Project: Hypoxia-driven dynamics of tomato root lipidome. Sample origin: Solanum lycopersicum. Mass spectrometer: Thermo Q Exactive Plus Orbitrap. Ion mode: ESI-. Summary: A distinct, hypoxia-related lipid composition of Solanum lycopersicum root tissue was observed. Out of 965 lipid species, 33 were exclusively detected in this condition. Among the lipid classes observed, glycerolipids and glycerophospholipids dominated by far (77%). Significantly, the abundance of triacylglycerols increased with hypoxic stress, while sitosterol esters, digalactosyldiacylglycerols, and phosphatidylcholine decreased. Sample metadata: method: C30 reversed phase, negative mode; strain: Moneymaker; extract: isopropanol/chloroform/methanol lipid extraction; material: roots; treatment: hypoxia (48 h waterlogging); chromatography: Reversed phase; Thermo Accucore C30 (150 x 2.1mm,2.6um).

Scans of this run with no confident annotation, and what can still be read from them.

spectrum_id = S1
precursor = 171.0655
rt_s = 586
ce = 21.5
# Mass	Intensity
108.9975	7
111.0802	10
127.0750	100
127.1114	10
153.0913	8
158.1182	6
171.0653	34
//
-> Losses from the precursor: CO2 to 127.0750. No confident formula. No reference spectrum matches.

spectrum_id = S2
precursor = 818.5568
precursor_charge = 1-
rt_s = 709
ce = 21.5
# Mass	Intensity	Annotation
101.9851	4
175.1073	5
271.2001	8
271.2280	100	C16H31O3-
279.2328	38	C18H31O2-
295.2263	10
486.2980	5	C25H45NO6P-
758.5320	71	C41H77NO9P- (C2H4O2 lost)
//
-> Ion formula probably C43H81NO11P-. Estimated probability 0.74.

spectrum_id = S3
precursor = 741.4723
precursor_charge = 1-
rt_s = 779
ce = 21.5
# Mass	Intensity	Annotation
72.9732	3
221.1706	3
277.2160	4
279.2332	70	C18H31O2-
280.2366	100
281.2397	69
282.2437	20
284.3299	5
415.2245	8	C21H36O6P-
422.7767	4
478.2866	6
695.4654	9	C39H68O8P- (CH2O2 lost)
//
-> The ion is C40H70O10P-. Class: Glycerophospholipids. Estimated probability 0.98.

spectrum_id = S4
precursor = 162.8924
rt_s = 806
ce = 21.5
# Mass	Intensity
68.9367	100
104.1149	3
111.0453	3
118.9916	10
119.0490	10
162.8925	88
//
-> Likely inorganic or metal-containing ion. A better scan would help confirm this. Estimated probability 0.78. The spectrum may be mixed.

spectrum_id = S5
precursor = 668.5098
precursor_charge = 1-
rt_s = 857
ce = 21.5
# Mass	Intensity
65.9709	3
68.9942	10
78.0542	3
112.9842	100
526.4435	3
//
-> Likely inorganic or metal-containing ion. Estimated probability 0.65.

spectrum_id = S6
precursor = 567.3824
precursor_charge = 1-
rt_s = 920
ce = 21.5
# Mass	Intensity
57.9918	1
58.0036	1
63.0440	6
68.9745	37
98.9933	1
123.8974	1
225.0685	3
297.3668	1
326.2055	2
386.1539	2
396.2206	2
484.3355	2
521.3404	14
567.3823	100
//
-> Losses from the precursor: C2H6O to 521.3404. Tentative formulas, best first: C33H56ClO5- 0.22. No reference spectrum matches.

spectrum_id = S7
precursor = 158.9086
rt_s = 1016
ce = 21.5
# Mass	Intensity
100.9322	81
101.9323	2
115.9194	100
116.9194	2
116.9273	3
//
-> Likely inorganic or metal-containing ion. Estimated probability 0.80. The spectrum may be mixed.

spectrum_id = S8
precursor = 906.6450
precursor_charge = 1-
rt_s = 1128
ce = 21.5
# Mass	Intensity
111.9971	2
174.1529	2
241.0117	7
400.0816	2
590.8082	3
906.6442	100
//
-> Ion formula probably C48H93NO12P-.
